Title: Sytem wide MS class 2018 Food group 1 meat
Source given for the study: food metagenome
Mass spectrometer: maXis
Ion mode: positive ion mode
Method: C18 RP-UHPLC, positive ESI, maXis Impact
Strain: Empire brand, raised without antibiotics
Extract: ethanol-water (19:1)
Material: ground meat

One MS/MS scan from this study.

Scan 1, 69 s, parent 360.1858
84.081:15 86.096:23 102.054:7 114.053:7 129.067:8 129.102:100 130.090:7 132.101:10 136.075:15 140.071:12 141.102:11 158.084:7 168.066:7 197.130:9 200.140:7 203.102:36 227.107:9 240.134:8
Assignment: Small ions: 168.066 C8H10NO3+, 102.054 C4H8NO2+, 86.096 C5H12N+, 84.081 C5H10N+. Possible markers: 86.096 (leucine or isoleucine immonium), 84.081 (lysine or pipecolate immonium).
